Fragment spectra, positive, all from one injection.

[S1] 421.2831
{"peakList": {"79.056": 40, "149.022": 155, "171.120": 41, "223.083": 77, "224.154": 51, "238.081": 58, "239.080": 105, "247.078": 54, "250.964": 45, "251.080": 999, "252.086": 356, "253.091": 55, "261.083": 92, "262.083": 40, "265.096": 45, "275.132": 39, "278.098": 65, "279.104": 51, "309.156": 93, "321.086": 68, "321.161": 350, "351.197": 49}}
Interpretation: Ion C27H37N2O2+, likely [M+H]+ of C27H36N2O2; structure open. A better scan would help confirm this. Retention 9.9 min.
Fragment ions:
  321.161 C20H21N2O2+ (C7H16 lost)
  265.096 C16H13N2O2+ (C11H24 lost)
  251.080 C15H11N2O2+ (C12H26 lost)
  239.080 C14H11N2O2+ (C13H26 lost)
Ranked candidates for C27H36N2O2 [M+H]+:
  1-(2-ethylhexylamino)-4-(pentylamino)anthracene-9,10-dione, CCCCCNc1ccc(NCC(CC)CCCC)c2c1C(=O)c1ccccc1C2=O, p=0.09
  CCCCCCCCNc1ccc(NCCCCC)c2c1C(=O)c1ccccc1C2=O (in silico), p=0.08
  CCCCC(CC)CNc1ccc(NCCC(C)C)c2c1C(=O)c1ccccc1C2=O, p=0.08
  not listed, p=0.75

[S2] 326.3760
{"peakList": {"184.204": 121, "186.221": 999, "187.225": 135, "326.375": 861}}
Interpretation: Formula candidates: C22H48N+ (score 0.37, explains 50%). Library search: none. Retention 12.0 min.

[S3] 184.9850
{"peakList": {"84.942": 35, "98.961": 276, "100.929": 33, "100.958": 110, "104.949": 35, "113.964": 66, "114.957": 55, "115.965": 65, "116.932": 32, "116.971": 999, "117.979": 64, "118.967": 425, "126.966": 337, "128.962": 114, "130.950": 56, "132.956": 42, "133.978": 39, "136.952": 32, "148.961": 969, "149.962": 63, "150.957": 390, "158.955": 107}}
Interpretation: Likely inorganic or metal-containing ion. Retention 13.7 min.

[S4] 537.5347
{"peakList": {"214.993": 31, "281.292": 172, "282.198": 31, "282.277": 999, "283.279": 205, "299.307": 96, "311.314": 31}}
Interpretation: Ion C34H69N2O2+, likely [M+H]+ of C34H68N2O2; structure open. A better scan would help confirm this. Retention 10.1 min.
Fragment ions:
  282.277 C18H36NO+
Ranked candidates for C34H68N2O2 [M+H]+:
  N-[2-(hexadecanoylamino)ethyl]hexadecanamide, CCCCCCCCCCCCCCCC(=O)NCCNC(=O)CCCCCCCCCCCCCCC, p=0.45
  not listed, p=0.55

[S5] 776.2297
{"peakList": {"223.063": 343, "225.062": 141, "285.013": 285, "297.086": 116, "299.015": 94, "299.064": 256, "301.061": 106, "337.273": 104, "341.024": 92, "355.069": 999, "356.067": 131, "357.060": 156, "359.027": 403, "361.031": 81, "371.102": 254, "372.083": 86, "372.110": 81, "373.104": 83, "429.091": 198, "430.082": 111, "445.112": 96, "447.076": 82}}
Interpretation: Likely siloxane background ion. A better scan would help confirm this. Retention 10.2 min.

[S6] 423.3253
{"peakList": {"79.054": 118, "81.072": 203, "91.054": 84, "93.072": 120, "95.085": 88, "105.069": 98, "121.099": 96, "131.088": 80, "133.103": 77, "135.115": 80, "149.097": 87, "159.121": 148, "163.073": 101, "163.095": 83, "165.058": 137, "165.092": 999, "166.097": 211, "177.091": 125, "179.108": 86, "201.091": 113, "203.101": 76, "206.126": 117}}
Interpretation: Best ion formula, uncertain: C29H43O2+. Retention 9.8 min.

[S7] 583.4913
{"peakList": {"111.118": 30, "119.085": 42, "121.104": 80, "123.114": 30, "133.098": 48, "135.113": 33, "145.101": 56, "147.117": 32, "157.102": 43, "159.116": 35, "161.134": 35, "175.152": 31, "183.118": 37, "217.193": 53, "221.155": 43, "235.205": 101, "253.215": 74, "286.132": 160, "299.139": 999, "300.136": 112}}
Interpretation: Best ion formula, uncertain: C35H67O6+. Another ion of the same compound would help confirm this. Some main peaks are unassigned, so the spectrum may be mixed. Retention 9.3 min.

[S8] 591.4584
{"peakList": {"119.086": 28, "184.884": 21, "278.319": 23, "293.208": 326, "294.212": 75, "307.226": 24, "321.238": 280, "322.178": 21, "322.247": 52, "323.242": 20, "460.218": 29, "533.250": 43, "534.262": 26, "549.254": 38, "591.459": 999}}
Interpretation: Best ion formula, uncertain: C34H64NaO6+. A better scan would help confirm this. Retention 8.5 min.
Fragment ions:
  591.459 C34H64NaO6+ (precursor)
  321.238 C18H34NaO3+
  307.226 C19H31O3+
  293.208 C16H30NaO3+

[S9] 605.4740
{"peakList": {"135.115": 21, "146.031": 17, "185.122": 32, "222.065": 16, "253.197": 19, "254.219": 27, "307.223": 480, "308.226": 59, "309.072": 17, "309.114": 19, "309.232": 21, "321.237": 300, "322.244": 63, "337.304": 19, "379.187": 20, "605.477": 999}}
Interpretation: Best ion formula, uncertain: C35H66NaO6+. A better scan would help confirm this. Retention 9.4 min.
Fragment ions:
  605.477 C35H66NaO6+ (precursor)
  307.223 C17H32NaO3+

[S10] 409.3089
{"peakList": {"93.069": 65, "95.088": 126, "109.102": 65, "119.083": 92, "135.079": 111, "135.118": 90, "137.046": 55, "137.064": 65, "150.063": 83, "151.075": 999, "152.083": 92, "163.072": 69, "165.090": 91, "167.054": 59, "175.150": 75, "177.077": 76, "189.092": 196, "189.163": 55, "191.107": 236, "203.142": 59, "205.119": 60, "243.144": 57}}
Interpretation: Ion C28H41O2+, likely [M+H]+ of C28H40O2; structure open. A better scan would help confirm this. Retention 9.6 min.
Fragment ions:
  203.142 C14H19O+
  191.107 C12H15O2+
  189.163 C14H21+
  165.090 C10H13O2+
  151.075 C9H11O2+
  109.102 C8H13+
  93.069 C7H9+

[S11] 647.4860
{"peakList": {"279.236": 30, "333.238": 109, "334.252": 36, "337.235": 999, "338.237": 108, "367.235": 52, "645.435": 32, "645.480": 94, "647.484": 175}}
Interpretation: Best ion formula, uncertain: C37H68NaO7+. Another ion of the same compound would help confirm this. Retention 8.8 min.
Fragment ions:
  333.238 C19H34NaO3+

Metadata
Organism or sample type: Mus musculus
Acquired on: maXis
Preparation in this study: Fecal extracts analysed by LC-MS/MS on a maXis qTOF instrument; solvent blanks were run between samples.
Method: maXis qTOF, LC-MS/MS
Treatment: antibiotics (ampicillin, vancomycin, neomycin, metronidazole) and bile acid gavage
Material: feces
Time: 24 hours
Title: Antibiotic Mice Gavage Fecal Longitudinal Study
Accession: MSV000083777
